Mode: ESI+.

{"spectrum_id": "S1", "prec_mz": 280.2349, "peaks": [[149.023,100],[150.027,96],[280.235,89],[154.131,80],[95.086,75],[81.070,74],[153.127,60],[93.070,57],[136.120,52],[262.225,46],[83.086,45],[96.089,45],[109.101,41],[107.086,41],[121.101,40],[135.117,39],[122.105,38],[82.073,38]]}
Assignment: The ion is C18H31O2+. What was isolated is the M+1 isotope of that ion. Elutes at 5.6 min.

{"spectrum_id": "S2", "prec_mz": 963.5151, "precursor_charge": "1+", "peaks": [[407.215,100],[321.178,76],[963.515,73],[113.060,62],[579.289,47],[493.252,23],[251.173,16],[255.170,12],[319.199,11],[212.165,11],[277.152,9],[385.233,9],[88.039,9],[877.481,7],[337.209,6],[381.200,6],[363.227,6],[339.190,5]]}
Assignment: By mass alone: 113.060 C6H9O2+, 88.039 C3H6NO2+. Elutes at 5.8 min.

{"spectrum_id": "S3", "prec_mz": 637.3691, "precursor_charge": "1+", "peaks": [[113.060,100,"C6H9O2+"],[385.233,80,"C19H33N2O6+"],[255.170,34,"C13H23N2O3+"],[88.039,16,"C3H6NO2+"],[279.159,4],[123.117,3],[212.165,2],[235.133,2]]}
Assignment: Ion C33H53N2O10+, likely [M+H]+ of C33H52N2O10; structure open. Class: Carboxylic acids and derivatives. A better scan would help confirm this. Elutes at 5.9 min.

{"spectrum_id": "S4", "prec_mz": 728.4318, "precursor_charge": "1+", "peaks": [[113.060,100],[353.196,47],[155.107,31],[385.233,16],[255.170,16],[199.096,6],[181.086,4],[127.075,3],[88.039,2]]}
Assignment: By mass alone: 155.107 C9H15O2+, 113.060 C6H9O2+. Formula candidates: C36H62N3O12+ 0.29. Elutes at 5.9 min.

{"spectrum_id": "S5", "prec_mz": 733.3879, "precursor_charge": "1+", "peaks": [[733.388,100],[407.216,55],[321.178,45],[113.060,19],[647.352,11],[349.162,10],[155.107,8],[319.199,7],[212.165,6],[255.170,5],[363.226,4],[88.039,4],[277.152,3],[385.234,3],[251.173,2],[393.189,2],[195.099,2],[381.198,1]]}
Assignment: By mass alone: 155.107 C9H15O2+, 113.060 C6H9O2+, 88.039 C3H6NO2+. Elutes at 6.0 min.

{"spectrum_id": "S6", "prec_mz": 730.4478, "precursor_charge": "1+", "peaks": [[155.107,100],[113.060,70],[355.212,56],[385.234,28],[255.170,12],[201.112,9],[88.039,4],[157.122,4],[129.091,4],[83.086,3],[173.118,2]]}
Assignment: By mass alone: 155.107 C9H15O2+, 113.060 C6H9O2+. Formula candidates: C36H64N3O12+ 0.12. Elutes at 6.0 min.

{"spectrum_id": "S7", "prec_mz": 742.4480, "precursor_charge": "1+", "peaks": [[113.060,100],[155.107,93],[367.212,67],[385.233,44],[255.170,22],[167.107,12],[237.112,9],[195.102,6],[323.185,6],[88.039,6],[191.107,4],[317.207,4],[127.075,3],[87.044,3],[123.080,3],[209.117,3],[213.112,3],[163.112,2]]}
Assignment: By mass alone: 155.107 C9H15O2+, 113.060 C6H9O2+, 88.039 C3H6NO2+. Formula candidates: C37H64N3O12+ 0.20. Elutes at 6.0 min.

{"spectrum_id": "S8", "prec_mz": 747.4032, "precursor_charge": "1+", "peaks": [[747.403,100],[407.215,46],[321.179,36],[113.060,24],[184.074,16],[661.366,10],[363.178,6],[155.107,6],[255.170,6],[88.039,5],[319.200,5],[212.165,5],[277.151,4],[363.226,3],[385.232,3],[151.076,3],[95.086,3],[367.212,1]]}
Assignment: By mass alone: 155.107 C9H15O2+, 113.060 C6H9O2+, 95.086 C7H11+, 88.039 C3H6NO2+. Elutes at 6.1 min.

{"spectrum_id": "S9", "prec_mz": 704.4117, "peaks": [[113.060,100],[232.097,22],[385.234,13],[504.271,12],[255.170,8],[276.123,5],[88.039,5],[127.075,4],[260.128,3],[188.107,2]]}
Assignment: By mass alone: 113.060 C6H9O2+. Formula candidates: C37H58N3O10+ 0.17. Elutes at 6.2 min.

{"spectrum_id": "S10", "prec_mz": 706.4274, "precursor_charge": "1+", "peaks": [[113.060,100,"C6H9O2+"],[385.233,16,"C19H33N2O6+"],[506.286,16,"C26H40N3O7+"],[127.075,12,"C7H11O2+"],[234.113,11,"C13H16NO3+"],[255.170,11,"C13H23N2O3+"],[88.039,6,"C3H6NO2+"],[304.190,4,"C18H26NO3+"],[278.138,3],[532.302,2]]}
Assignment: Best ion formula, uncertain: C37H60N3O10+. Elutes at 6.2 min.

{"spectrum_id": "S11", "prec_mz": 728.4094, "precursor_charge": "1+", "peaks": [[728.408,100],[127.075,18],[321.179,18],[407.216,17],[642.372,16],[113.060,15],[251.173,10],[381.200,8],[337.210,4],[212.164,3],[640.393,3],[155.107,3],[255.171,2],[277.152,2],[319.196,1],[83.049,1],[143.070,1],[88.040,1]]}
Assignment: Formula candidates: C37H59N3NaO10+ 0.56. The first would be C37H59N3O10 as [M+Na]+. Under C37H59N3NaO10+: peaks explained: 642.372 C33H53N3NaO8+, 407.216 C19H32N2NaO6+, 381.200 C17H30N2NaO6+, 337.210 C16H30N2NaO4+, 321.179 C15H26N2NaO4+, 277.152 C13H22N2NaO3+, 255.171 C13H23N2O3+, 251.173 C12H24N2NaO2+, 212.164 C12H22NO2+, 155.107 C9H15O2+, 143.070 C7H11O3+, 127.075 C7H11O2+, 113.060 C6H9O2+, 88.040 C3H6NO2+, 83.049 C5H7O+. Elutes at 6.2 min.

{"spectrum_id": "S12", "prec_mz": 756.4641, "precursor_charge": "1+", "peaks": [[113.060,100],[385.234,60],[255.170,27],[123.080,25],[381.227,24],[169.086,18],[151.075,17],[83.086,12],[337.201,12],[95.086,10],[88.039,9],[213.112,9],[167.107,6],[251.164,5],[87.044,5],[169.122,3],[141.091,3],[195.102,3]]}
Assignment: By mass alone: 123.080 C8H11O+, 113.060 C6H9O2+, 95.086 C7H11+, 88.039 C3H6NO2+, 87.044 C4H7O2+, 83.086 C6H11+. Formula candidates: C38H66N3O12+ 0.20. Elutes at 6.3 min.

{"spectrum_id": "S13", "prec_mz": 474.2852, "peaks": [[386.197,100,"C22H28NO5+"],[155.107,74,"C9H15O2+"],[404.207,66,"C22H30NO6+"],[474.285,19,"C27H40NO6+ (precursor)"],[302.175,10,"C18H24NO3+"],[232.097,6,"C13H14NO3+"],[99.044,6,"C5H7O2+"],[234.149,5,"C14H20NO2+"],[214.086,4,"C13H12NO2+"],[300.159,4],[300.123,2],[87.044,2],[164.070,2]]}
Assignment: Best ion formula, uncertain: C27H40NO6+. Elutes at 6.6 min.

{"spectrum_id": "S14", "prec_mz": 696.5263, "precursor_charge": "1+", "peaks": [[309.279,100,"C20H37O2+"],[253.143,55,"C14H21O4+"],[89.060,11,"C4H9O2+"],[133.086,8,"C6H13O3+"],[81.070,6,"C6H9+"],[95.086,3],[177.112,2]]}
Assignment: Tentatively CCCCCCCCC=CCCCCCCCC(=O)OCCOCCOCCOCCOCCOCCOCCOCCOCCO or a related isomer (C36H70O11, [M+NH4]+). Class: Fatty Acyls. Elutes at 6.7 min.
Ranked candidates for C36H70O11 [M+NH4]+: CCCCCCCCC=CCCCCCCCC(=O)OCCOCCOCCOCCOCCOCCOCCOCCOCCO (0.61); none of these (0.39)

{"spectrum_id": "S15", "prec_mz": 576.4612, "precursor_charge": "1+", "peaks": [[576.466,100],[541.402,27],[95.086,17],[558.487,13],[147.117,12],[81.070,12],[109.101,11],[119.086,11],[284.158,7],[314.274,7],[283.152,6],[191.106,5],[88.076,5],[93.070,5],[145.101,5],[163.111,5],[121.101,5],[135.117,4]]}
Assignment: By mass alone: 147.117 C11H15+, 145.101 C11H13+, 135.117 C10H15+, 121.101 C9H13+, 119.086 C9H11+, 109.101 C8H13+, 95.086 C7H11+, 93.070 C7H9+, 88.076 C4H10NO+, 81.070 C6H9+. Elutes at 6.8 min.

{"spectrum_id": "S16", "prec_mz": 401.3412, "precursor_charge": "1+", "peaks": [[401.341,100,"C27H45O2+ (precursor)"],[95.086,17,"C7H11+"],[383.331,15,"C27H43O+"],[81.070,14,"C6H9+"],[365.320,9,"C27H41+"],[175.112,8,"C12H15O+"],[109.101,7,"C8H13+"],[159.117,6,"C12H15+"],[107.086,5,"C8H11+"],[157.101,5,"C12H13+"],[135.117,4,"C10H15+"],[149.132,4,"C11H17+"],[123.117,4,"C9H15+"],[147.117,4,"C11H15+"],[93.070,4,"C7H9+"],[121.101,4,"C9H13+"],[97.101,4,"C7H13+"],[119.086,3,"C9H11+"]]}
Assignment: Likely 7-Oxocholesterol, CC(C)CCCC(C)C1CCC2C3C(=O)C=C4CC(O)CCC4(C)C3CCC12C or a close isomer (C27H44O2, [M+H]+). Class: Steroids and steroid derivatives. Elutes at 7.1 min.
Ranked candidates for C27H44O2 [M+H]+: 7-Oxocholesterol, CC(C)CCCC(C)C1CCC2C3C(=O)C=C4CC(O)CCC4(C)C3CCC12C (0.35); CC(C)CCCC(C)C1CCC2C3C(=O)C4OC45CCCCC5(C)C3CCC12C (0.06); CC(C)CCCC(C)C1CCC2C3C(C=O)=C4CC(O)CCC4(C)C3CCC12C (0.04); CC(C)CCCC(C)C1CCC2C3C(=O)C=C4CCCC(O)C4(C)C3CCC12C (0.04); CC(C)CCCC(C)C1CCC2C3=C(CCC21C)C1(C)CCC(O)CC1C(=O)C3 (in silico) (0.03); none of these (0.48)

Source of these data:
Organism or sample type: Homo sapiens
Mass spectrometer: Q Exactive
Clinical group: no disease reported
Material: tooth powder
Extract: methanol-water (1:1)
Method: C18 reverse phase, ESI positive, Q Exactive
Data set: phase2 1000 teeth
MassIVE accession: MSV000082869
